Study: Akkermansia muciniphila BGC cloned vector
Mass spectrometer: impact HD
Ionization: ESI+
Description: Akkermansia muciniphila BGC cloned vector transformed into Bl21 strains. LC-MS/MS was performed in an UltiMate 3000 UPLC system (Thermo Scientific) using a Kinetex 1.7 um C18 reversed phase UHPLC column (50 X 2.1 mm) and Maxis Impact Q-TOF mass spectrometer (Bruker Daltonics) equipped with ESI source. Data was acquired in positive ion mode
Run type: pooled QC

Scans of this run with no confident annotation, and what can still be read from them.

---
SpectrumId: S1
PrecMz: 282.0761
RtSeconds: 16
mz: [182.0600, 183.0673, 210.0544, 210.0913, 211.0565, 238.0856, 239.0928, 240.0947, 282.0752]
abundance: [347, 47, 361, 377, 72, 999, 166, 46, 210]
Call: Mass differences fit CO2 to 238.0856. Ranked ion formulas (unconfirmed): C8H16N3O6S+ 0.51. The first would be C8H15N3O6S as [M+H]+. Assuming C8H16N3O6S+: assigned ions: 238.0856 C7H16N3O4S+, 210.0913 C6H16N3O3S+, 210.0544 C5H12N3O4S+, 182.0600 C4H12N3O3S+. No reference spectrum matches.

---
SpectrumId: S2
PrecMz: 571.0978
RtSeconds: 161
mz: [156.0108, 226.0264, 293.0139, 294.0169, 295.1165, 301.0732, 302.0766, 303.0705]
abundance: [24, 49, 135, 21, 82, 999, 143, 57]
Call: Ranked ion formulas (unconfirmed): C25H25NaO12P+ 0.40. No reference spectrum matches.

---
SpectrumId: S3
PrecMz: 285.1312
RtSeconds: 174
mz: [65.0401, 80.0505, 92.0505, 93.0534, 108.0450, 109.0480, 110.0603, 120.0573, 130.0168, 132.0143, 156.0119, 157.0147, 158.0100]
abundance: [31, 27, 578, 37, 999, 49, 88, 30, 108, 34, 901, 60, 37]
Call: Small ions: 108.0450 C6H6NO+. Formula: undetermined. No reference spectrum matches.

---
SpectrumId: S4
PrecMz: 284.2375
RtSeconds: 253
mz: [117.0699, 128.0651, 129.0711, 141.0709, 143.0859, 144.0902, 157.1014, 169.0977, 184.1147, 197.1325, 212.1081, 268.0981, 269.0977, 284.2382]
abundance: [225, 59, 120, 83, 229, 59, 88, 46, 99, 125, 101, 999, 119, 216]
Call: Best ion formula, uncertain: C20H30N+. Much of the strong signal is not assigned to this ion.

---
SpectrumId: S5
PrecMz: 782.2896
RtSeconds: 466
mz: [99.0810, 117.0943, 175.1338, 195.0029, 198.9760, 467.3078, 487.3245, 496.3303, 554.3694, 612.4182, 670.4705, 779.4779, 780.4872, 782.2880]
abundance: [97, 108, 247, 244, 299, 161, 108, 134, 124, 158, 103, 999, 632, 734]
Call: Small ions: 99.0810 C6H11O+. Formula: undetermined. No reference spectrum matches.
